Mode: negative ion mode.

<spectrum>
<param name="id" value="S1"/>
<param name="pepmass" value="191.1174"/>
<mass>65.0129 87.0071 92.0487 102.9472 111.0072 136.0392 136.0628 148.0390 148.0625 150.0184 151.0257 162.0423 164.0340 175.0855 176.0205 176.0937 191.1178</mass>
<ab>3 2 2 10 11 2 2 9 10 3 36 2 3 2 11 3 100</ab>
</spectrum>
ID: Not annotated. The spectrum may be mixed. Retention 1.4 min. Collision energy 30.

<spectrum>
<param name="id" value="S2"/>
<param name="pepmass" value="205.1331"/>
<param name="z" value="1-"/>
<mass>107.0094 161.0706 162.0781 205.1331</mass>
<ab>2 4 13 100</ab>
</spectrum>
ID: Likely formula C12H18N2O ([M-H]-, ion C12H17N2O-). Retention 1.5 min. Collision energy 30.
Annotated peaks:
  161.0706 C9H9N2O- (C3H8 lost)
  162.0781 C9H10N2O-•
  205.1331 C12H17N2O- precursor

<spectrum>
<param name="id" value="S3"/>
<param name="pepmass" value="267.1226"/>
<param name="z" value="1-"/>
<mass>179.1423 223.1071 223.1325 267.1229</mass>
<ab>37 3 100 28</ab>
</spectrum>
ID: Likely formula C14H20O5 ([M-H]-, ion C14H19O5-). Retention 1.5 min. Collision energy 30.
Possible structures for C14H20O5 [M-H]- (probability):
  CCCCCc1oc(CCC(=O)O)c(C(=O)O)c1C: 0.43
  Harzianoic acid A, CC(=O)C1CC(C(=O)O)C1(C)CCC=C(C)C(=O)O: 0.08
  2-(2-carboxyethyl)-4,5-dipropylfuran-3-carboxylic acid, CCCc1oc(CCC(=O)O)c(C(=O)O)c1CCC: 0.03
  something else: 0.46
Annotated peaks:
  179.1423 C12H19O- (C2O4 lost)
  223.1325 C13H19O3- (CO2 lost)
  267.1229 C14H19O5- precursor

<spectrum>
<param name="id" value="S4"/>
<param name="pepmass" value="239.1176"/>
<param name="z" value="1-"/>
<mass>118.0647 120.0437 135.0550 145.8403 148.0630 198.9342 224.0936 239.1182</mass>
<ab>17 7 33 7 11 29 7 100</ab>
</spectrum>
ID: Ion formula probably C15H15N2O-. Retention 1.5 min. Collision energy 30.
Annotated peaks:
  118.0647 C8H8N-
  120.0437 C7H6NO-
  135.0550 C7H7N2O-
  148.0630 C8H8N2O-•
  224.0936 C14H12N2O-•
  239.1182 C15H15N2O- precursor

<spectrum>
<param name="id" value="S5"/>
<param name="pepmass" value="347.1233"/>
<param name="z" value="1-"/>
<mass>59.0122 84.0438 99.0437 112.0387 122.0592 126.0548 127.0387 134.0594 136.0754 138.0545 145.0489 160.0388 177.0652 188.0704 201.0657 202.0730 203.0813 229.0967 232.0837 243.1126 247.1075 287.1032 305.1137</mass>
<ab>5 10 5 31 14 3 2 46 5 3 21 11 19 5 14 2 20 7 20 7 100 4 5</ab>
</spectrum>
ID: Precursor loses C6H10O4 to 201.0657. Ranked ion formulas (unconfirmed): C17H19N2O6- (94% of fragment height). Top candidate: [M-H]- of C17H20N2O6. If C17H19N2O6-: fragments: 247.1075 C13H15N2O3-, 243.1126 C14H15N2O2-, 229.0967 C13H13N2O2-, 203.0813 C11H11N2O2-, 201.0657 C11H9N2O2-, 188.0704 C11H10NO2-, 177.0652 C9H9N2O2-, 160.0388 C9H6NO2-, 145.0489 C6H9O4-, 136.0754 C8H10NO-, 134.0594 C8H8NO-, 122.0592 C7H8NO-, 112.0387 C5H6NO2-, 99.0437 C5H7O2-, 84.0438 C4H6NO-, 59.0122 C2H3O2-. Retention 1.5 min. Collision energy 30.

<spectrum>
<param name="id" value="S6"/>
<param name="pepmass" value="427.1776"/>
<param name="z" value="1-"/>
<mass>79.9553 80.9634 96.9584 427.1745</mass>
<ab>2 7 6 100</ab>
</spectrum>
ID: Likely formula C21H32O7S ([M-H]-, ion C21H31O7S-). Likely class: Steroids and steroid derivatives. Retention 1.5 min. Collision energy 30.
Annotated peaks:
  80.9634 HO3S-
  96.9584 HO4S-
  427.1745 C21H31O7S- precursor

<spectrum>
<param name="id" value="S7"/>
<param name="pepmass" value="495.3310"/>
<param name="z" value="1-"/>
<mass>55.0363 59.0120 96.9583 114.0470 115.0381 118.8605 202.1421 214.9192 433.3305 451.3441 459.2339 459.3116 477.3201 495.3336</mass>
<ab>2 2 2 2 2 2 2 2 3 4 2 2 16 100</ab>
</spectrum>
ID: Precursor loses H2O to 477.3201. Ranked ion formulas (unconfirmed): C29H43N4O3- (59% of fragment height). Retention 1.5 min. Collision energy 30.

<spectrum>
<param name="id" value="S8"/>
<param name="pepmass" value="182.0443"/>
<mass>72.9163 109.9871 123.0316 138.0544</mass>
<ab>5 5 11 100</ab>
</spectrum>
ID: Ion formula probably C8H8NO4-. Retention 1.5 min. Collision energy 30.
Annotated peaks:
  109.9871 C4NO3- (C4H8O lost)
  123.0316 C6H5NO2-•
  138.0544 C7H8NO2- (CO2 lost)

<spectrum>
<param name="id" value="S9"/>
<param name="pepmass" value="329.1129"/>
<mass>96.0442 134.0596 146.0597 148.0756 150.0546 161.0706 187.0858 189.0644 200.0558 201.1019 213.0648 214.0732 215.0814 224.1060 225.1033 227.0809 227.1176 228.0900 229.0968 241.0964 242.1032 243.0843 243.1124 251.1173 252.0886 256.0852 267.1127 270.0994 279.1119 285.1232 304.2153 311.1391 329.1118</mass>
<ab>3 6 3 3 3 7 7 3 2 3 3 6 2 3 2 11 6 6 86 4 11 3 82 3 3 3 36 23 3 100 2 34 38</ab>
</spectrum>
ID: Precursor loses CO2 to 285.1232, C3H2O3 to 243.1124. Ranked ion formulas (unconfirmed): C17H17N2O5- (87% of fragment height). Top candidate: [M-H]- of C17H18N2O5. If C17H17N2O5-: peaks explained: 285.1232 C16H17N2O3-, 267.1127 C16H15N2O2-, 243.1124 C14H15N2O2-, 229.0968 C13H13N2O2-, 227.1176 C14H15N2O-, 227.0809 C13H11N2O2-, 187.0858 C11H11N2O-, 161.0706 C9H9N2O-, 134.0596 C8H8NO-. Retention 1.5 min. Collision energy 30.

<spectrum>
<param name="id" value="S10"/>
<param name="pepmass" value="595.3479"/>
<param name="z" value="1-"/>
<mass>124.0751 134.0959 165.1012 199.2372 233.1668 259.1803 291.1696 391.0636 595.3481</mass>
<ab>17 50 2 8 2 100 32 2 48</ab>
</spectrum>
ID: [M-H]- of C33H48N4O6, probably Stercobilinogen, CCC1C(=O)NC(Cc2[nH]c(Cc3[nH]c(CC4NC(=O)C(C)C4CC)c(C)c3CCC(=O)O)c(CCC(=O)O)c2C)C1C. Likely class: Tetrapyrroles and derivatives. Retention 1.5 min. Collision energy 30.
Possible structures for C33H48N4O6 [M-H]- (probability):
  Stercobilinogen, CCC1C(=O)NC(Cc2[nH]c(Cc3[nH]c(CC4NC(=O)C(C)C4CC)c(C)c3CCC(=O)O)c(CCC(=O)O)c2C)C1C: 0.73
  something else: 0.27
Annotated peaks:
  124.0751 C7H10NO-
  134.0959 C9H12N-
  259.1803 C16H23N2O-
  291.1696 C16H23N2O3-
  595.3481 C33H47N4O6- precursor

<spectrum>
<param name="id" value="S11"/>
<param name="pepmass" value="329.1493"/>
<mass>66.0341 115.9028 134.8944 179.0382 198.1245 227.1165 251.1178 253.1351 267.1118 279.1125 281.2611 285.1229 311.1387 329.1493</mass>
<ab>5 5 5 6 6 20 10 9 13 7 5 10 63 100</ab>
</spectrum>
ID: Ion formula probably C18H21N2O4-. Retention 1.6 min. Collision energy 30.
Annotated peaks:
  66.0341 C4H4N-
  227.1165 C14H15N2O-
  251.1178 C16H15N2O- (C2H6O3 lost)
  267.1118 C16H15N2O2- (C2H6O2 lost)
  279.1125 C17H15N2O2- (CH6O2 lost)
  285.1229 C16H17N2O3- (C2H4O lost)
  311.1387 C18H19N2O3- (H2O lost)
  329.1493 C18H21N2O4- precursor

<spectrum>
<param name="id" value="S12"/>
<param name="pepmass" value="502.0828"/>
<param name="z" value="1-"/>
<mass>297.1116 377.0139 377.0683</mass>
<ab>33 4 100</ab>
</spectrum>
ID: Ranked ion formulas (unconfirmed): C20H24NO10S2- (81% of fragment height). Retention 1.8 min. Collision energy 30.

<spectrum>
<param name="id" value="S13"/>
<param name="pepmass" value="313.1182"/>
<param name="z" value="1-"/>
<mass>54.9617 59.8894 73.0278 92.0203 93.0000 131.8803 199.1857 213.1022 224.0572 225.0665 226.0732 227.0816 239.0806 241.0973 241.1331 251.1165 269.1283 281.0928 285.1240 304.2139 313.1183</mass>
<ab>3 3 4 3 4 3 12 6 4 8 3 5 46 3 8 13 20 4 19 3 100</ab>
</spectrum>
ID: Precursor loses CO2 to 269.1283. Ranked ion formulas (unconfirmed): C15H22O5P- (73% of fragment height). Retention 2.1 min. Collision energy 30.

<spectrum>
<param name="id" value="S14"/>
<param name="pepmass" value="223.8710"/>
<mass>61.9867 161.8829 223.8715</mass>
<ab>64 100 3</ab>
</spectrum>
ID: Likely inorganic or metal-containing ion. Retention 2.2 min. Collision energy 30.

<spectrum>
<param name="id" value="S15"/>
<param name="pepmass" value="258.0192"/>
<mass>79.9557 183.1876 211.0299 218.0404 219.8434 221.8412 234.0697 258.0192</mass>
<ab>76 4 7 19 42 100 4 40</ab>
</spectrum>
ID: Likely inorganic or metal-containing ion. Retention 2.4 min. Collision energy 30.

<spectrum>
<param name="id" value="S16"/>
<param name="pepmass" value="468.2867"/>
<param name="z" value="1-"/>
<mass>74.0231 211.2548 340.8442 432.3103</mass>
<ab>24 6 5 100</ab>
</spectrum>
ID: Tentatively Glycolithocholic acid, CC(CCC(=O)NCC(=O)O)C1CCC2C3CCC4CC(O)CCC4(C)C3CCC12C (C26H43NO4, [M+Cl]-). Likely class: Steroids and steroid derivatives. Retention 2.6 min. Collision energy 30.
Possible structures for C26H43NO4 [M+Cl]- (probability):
  Glycolithocholic acid, CC(CCC(=O)NCC(=O)O)C1CCC2C3CCC4CC(O)CCC4(C)C3CCC12C: 0.66
  something else: 0.34
Annotated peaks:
  74.0231 C2H4NO2-
  432.3103 C26H42NO4- (HCl lost)

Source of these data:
Source: Homo sapiens
Mass spectrometer: Thermo Q Exactive Plus Orbitrap
Preparation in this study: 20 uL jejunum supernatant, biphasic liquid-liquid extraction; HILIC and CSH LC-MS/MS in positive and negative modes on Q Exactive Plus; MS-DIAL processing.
Time: time point 3
Method: HILIC, negative mode
Material: jejunum lumen supernatant
This injection: factor: Time point 3
Study: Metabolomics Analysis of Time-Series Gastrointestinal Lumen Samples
